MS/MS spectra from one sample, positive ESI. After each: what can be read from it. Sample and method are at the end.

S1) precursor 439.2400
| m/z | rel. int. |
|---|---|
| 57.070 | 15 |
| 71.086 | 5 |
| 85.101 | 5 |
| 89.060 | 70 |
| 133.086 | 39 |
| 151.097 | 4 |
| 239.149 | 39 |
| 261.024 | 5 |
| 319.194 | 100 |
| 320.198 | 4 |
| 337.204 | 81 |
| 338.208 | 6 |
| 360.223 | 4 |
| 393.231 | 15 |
Fragments with one fitting formula: 133.086 C6H13O3+, 89.060 C4H9O2+, 85.101 C6H13+, 57.070 C4H9+. Eluted at 441 s.

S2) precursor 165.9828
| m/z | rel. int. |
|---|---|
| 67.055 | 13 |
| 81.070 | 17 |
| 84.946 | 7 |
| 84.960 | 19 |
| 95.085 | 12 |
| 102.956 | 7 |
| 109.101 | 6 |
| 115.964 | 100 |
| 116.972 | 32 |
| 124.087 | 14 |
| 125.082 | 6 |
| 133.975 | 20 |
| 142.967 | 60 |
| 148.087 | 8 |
Reads as inorganic or metal-containing ion. Estimated probability 0.80. Eluted at 442 s.

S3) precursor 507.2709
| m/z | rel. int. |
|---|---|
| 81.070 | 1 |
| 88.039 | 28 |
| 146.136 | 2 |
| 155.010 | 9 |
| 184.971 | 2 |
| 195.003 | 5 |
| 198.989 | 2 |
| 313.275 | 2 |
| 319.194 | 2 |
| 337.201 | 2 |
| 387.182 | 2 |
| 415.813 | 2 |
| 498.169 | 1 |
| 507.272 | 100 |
The ion is C29H40NaO6+. Another ion of the same compound would help confirm this. Eluted at 445 s.

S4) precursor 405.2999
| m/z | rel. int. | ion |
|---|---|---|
| 67.055 | 42 | C5H7+ |
| 81.070 | 48 | C6H9+ |
| 93.070 | 32 | C7H9+ |
| 95.085 | 47 | C7H11+ |
| 119.086 | 26 | C9H11+ |
| 131.085 | 42 | C10H11+ |
| 133.101 | 27 | C10H13+ |
| 145.101 | 32 | C11H13+ |
| 147.116 | 25 | C11H15+ |
| 159.117 | 28 | C12H15+ |
| 161.132 | 32 | C12H17+ |
| 313.252 | 76 | C22H33O+ |
| 332.175 | 60 |  |
| 405.300 | 100 | precursor |
C25H41O4+; most likely C25H40O4 as [M+H]+. No structure assigned. Likely class: Glycerolipids. Estimated probability 0.90. Eluted at 446 s.

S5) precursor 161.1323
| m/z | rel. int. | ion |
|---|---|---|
| 67.055 | 7 | C5H7+ |
| 78.931 | 17 |  |
| 79.054 | 14 | C6H7+ |
| 81.070 | 9 | C6H9+ |
| 91.054 | 14 | C7H7+ |
| 93.070 | 6 | C7H9+ |
| 95.085 | 6 | C7H11+ |
| 105.070 | 21 | C8H9+ |
| 111.968 | 8 |  |
| 119.085 | 22 | C9H11+ |
| 119.957 | 39 |  |
| 133.101 | 32 | C10H13+ |
| 137.967 | 8 |  |
| 161.132 | 100 | precursor |
The ion is C12H17+. Estimated probability 1.00. Eluted at 446 s.
Structure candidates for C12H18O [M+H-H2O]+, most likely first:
  CC1(C)C2CC=C(C3(O)CC3)C1C2: 10%
  2-ethenyl-6-ethylidenebicyclo[2.2.2]octan-2-ol, C=CC1(O)CC2CCC1C(=CC)C2: 8%
  something else: 82%

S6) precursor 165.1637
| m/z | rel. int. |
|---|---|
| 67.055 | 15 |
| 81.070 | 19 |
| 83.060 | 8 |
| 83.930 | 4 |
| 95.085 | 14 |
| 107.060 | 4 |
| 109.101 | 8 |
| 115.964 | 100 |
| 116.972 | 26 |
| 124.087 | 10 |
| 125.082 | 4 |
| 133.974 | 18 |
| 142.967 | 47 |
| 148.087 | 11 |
The ion is C12H21+. A better scan would help confirm this. Much of the strong signal is not assigned to this ion. Eluted at 447 s.

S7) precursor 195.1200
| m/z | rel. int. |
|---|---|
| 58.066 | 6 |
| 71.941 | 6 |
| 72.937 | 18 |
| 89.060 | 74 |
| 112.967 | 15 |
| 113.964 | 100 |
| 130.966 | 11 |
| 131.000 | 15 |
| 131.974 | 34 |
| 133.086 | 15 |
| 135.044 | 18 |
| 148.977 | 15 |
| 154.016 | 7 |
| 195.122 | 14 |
No annotation. Eluted at 447 s.

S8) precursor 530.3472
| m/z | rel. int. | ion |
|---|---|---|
| 105.070 | 6 | C8H9+ |
| 111.080 | 6 | C7H11O+ |
| 128.171 | 5 |  |
| 133.101 | 100 | C10H13+ |
| 146.938 | 6 |  |
| 149.097 | 18 | C10H13O+ |
| 153.091 | 12 | C9H13O2+ |
| 171.101 | 10 | C9H15O3+ |
| 189.112 | 13 | C9H17O4+ |
C31H48NO6+; most likely C31H44O6 as [M+NH4]+. No structure assigned. Likely class: Benzene and substituted derivatives. Estimated probability 0.86. Eluted at 447 s.

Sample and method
Source: Mus musculus
MS platform: Q Exactive
Preparation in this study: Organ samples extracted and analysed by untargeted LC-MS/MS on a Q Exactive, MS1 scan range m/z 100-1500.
Sex: female
Material: lung
Project: ABX 3D Mouse Plates 22-28
